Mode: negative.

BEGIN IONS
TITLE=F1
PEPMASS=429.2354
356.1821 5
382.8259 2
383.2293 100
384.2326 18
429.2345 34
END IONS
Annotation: Neutral losses: CH2O2 to 383.2293. Candidate ion formulas, none certain: C19H33N4O7- (63% of fragment height); C18H37O11- (63% of fragment height). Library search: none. Energy setting: 10.

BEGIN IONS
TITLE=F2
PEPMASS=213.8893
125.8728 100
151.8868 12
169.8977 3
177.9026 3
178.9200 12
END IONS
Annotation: Reads as inorganic or metal-containing ion. A better scan would help confirm this. Estimated probability 0.78. Energy setting: 20.

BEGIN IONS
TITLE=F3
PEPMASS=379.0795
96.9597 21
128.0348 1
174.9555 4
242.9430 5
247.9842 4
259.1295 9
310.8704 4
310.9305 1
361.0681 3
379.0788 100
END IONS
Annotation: Reads as inorganic or metal-containing ion. Estimated probability 0.65. Energy setting: 10.

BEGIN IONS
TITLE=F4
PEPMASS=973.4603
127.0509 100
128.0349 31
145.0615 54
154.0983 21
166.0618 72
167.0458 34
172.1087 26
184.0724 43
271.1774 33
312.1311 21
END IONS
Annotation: Low-mass fragments fit 172.1087 C7H14N3O2-, 154.0983 C7H12N3O-, 145.0615 C5H9N2O3-, 128.0349 C5H6NO3-, 127.0509 C5H7N2O2-. No confident formula. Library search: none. Energy setting: 50.

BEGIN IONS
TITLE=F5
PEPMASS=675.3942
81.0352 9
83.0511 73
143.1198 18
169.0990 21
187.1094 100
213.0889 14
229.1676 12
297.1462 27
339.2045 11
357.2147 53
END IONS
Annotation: No confident formula. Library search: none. Energy setting: 50.

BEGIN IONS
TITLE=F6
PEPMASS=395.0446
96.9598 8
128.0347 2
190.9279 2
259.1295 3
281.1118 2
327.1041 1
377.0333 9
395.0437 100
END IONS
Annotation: Neutral losses: H2O to 377.0333. Low-mass fragments fit 128.0347 C5H6NO3-. No confident formula. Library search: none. Energy setting: 20.

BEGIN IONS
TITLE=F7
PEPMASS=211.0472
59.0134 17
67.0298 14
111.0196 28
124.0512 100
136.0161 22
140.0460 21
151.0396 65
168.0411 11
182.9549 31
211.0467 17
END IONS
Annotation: Ion C7H7N4O4-, likely [M-H]- of C7H8N4O4; structure open. Estimated probability 0.71. Energy setting: 25.
Fragment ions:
211.0467 precursor
168.0411 C6H6N3O3- (loss of HNCO)
140.0460 C5H6N3O2- (loss of C2HNO2)
124.0512 C5H6N3O- (loss of C2HNO3)
111.0196 C4H3N2O2-
67.0298 C3H3N2-
59.0134 C2H3O2-

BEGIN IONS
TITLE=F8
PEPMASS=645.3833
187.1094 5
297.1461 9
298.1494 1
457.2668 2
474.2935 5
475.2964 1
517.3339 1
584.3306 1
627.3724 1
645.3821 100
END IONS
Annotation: Neutral losses: H2O to 627.3724. No confident formula. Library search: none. Energy setting: 30.

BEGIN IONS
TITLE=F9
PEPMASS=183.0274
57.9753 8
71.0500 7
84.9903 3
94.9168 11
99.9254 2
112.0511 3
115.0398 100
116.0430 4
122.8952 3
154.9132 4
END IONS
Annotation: Low-mass fragments fit 115.0398 C5H7O3-, 71.0500 C4H7O-. No confident formula. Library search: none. Energy setting: 30.

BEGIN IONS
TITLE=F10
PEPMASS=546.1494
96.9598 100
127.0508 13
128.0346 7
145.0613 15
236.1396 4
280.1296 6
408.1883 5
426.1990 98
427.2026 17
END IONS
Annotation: Low-mass fragments fit 145.0613 C5H9N2O3-, 128.0346 C5H6NO3-, 127.0508 C5H7N2O2-. No confident formula. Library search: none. Energy setting: 30.

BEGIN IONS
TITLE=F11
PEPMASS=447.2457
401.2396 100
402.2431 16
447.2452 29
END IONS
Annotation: Tentative composition C19H35N4O8-. A better scan would help confirm this. Estimated probability 0.75. Energy setting: 10.
Fragment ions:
447.2452 precursor
401.2396 C18H33N4O6- (loss of CH2O2)

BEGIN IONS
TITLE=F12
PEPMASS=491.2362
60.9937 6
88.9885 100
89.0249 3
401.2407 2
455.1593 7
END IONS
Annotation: Candidate ion formulas, none certain: C20H35N4O10- (63% of fragment height). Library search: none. Energy setting: 25.

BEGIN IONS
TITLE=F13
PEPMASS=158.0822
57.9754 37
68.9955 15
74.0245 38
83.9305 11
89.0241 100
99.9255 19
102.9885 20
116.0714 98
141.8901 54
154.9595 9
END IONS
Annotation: Ion C7H12NO3-, likely [M-H]- of C7H13NO3; structure open. Estimated probability 0.83. Energy setting: 50.
Fragment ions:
116.0714 C5H10NO2- (loss of C2H2O)
89.0241 C3H5O3- (loss of C4H7N)
74.0245 C2H4NO2- (loss of C5H8O)

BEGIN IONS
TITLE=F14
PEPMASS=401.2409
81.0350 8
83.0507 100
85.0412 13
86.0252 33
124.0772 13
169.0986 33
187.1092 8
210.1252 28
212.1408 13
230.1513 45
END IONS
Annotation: Ion C18H33N4O6-, likely [M-H]- of C18H34N4O6; structure open. A better scan would help confirm this. Estimated probability 0.91. Energy setting: 50.
Fragment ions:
230.1513 C10H20N3O3-
212.1408 C10H18N3O2-
210.1252 C10H16N3O2-
187.1092 C8H15N2O3-
169.0986 C8H13N2O2-
124.0772 C7H10NO-
86.0252 C3H4NO2-
85.0412 C3H5N2O-
83.0507 C5H7O-
81.0350 C5H5O-
Candidates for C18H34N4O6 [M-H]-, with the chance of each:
O=C(CCCCC(=O)NCCNC(=O)CCCCC(=O)NCCO)NCCO (in silico): 16%
not listed: 84%

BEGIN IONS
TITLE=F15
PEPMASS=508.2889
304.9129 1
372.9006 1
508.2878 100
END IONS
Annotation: The ion is C23H38N7O6-. A better scan would help confirm this. Energy setting: 10.

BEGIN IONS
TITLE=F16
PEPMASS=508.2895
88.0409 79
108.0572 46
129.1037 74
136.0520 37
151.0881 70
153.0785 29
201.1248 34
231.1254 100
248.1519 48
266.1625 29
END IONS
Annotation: Tentative composition C23H38N7O6-. Estimated probability 0.57. Energy setting: 50.
Fragment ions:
266.1625 C12H20N5O2-
248.1519 C12H18N5O-
231.1254 C12H15N4O-
201.1248 C9H17N2O3-
153.0785 C6H9N4O-
151.0881 C8H11N2O-
136.0520 C6H6N3O-
129.1037 C6H13N2O-
108.0572 C5H6N3-
88.0409 C3H6NO2-
Candidates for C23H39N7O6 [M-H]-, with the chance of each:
CC(C)CC(NC(=O)CNC(=O)C(CC(C)C)NC(=O)C(N)Cc1cnc[nH]1)C(=O)NC(C)C(=O)O: 12%
CCC(C)C(N)C(=O)NCC(=O)NC(Cc1cnc[nH]1)C(=O)NC(C(=O)NC(C)C(=O)O)C(C)CC (in silico): 4%
not listed: 84%

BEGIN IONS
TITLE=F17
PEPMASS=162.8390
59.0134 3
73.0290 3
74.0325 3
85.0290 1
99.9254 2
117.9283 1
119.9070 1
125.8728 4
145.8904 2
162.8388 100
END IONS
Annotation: No confident formula. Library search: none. Energy setting: 30.

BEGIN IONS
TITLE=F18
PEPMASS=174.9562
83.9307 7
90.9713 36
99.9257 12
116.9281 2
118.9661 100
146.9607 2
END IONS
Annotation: Reads as inorganic or metal-containing ion. Estimated probability 0.80. Energy setting: 50.

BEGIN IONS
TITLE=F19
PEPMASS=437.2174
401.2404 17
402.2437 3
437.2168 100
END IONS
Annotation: The ion is C18H34ClN4O6-. This ion alone may not settle the call. Estimated probability 0.93. Energy setting: 20.
Fragment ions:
437.2168 precursor
401.2404 C18H33N4O6- (loss of HCl)

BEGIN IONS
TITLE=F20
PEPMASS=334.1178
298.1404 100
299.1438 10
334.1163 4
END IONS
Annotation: Tentative composition C13H21ClN3O5-. Estimated probability 0.69. Energy setting: 10.
Fragment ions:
334.1163 precursor
298.1404 C13H20N3O5- (loss of HCl)
Candidates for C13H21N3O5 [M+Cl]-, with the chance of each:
CC(NC(=O)C(NC(=O)C1CCC(=O)N1)C(C)C)C(=O)O (in silico): 10%
not listed: 90%

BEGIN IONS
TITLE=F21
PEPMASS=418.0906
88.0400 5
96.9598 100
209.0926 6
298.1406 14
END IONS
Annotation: Low-mass fragments fit 88.0400 C3H6NO2-. Candidate ion formulas, none certain: C19H20N3O4S2- (72% of fragment height). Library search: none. Energy setting: 30.

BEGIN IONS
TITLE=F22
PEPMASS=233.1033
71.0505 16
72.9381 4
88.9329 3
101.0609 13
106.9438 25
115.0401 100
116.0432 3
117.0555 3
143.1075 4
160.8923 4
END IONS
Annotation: Ion C10H17O6-, likely [M-H]- of C10H18O6; structure open. Estimated probability 0.85. Energy setting: 50.
Fragment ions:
143.1075 C8H15O2- (loss of C2H2O4)
115.0401 C5H7O3-
101.0609 C5H9O2-
71.0505 C4H7O-
Candidates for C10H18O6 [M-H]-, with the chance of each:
2,3-dihydroxy-2,3-di(propan-2-yl)butanedioic acid, CC(C)C(O)(C(=O)O)C(O)(C(=O)O)C(C)C: 17%
not listed: 83%

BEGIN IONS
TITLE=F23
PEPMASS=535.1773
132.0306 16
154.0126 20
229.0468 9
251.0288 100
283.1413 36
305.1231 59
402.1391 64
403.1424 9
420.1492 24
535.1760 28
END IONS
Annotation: No confident formula. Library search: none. Energy setting: 30.

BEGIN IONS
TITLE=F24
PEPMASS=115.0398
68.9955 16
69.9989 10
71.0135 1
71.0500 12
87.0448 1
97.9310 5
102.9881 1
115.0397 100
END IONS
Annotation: Ion C5H7O3-, likely [M-H]- of C5H8O3; structure open. Energy setting: 20.

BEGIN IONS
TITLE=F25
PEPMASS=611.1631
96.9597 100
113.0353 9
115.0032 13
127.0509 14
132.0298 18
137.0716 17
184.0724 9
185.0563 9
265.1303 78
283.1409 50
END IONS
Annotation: Low-mass fragments fit 137.0716 C7H9N2O-, 127.0509 C5H7N2O2-, 115.0032 C4H3O4-, 113.0353 C4H5N2O2-. No confident formula. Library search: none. Energy setting: 50.

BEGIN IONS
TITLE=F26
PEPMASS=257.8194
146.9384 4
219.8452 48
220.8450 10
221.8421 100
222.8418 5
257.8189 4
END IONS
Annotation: Reads as inorganic or metal-containing ion. Estimated probability 0.80. Energy setting: 20.

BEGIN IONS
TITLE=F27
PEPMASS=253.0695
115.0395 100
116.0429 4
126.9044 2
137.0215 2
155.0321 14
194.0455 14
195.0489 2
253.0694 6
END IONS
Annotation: Low-mass fragments fit 115.0395 C5H7O3-. No confident formula. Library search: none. Energy setting: 20.

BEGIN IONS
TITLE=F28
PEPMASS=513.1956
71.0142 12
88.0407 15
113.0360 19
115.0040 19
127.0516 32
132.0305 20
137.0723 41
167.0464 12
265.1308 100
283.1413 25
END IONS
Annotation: Low-mass fragments fit 137.0723 C7H9N2O-, 127.0516 C5H7N2O2-, 115.0040 C4H3O4-, 113.0360 C4H5N2O2-, 88.0407 C3H6NO2-, 71.0142 C3H3O2-. Candidate ion formulas, none certain: C20H29N6O10- (100% of fragment height). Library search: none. Energy setting: 50.

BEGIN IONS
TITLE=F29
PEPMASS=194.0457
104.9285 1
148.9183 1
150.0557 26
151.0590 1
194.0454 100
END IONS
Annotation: Tentatively Salicyluric acid, O=C(O)CNC(=O)c1ccccc1O (C9H9NO4, [M-H]-). Estimated probability 0.55. Energy setting: 10.
Fragment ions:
194.0454 precursor
150.0557 C8H8NO2- (loss of CO2)
Candidates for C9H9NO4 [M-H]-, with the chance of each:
Salicyluric acid, O=C(O)CNC(=O)c1ccccc1O: 55%
not listed: 45%

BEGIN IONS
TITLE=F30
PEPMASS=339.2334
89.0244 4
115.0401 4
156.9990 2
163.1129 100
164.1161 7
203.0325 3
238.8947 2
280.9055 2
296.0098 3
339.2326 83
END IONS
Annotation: Low-mass fragments fit 163.1129 C11H15O-. Candidate ion formulas, none certain: C23H31O2- (27% of fragment height). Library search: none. Energy setting: 30.

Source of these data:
Organism listed for the study: Homo sapiens
Project: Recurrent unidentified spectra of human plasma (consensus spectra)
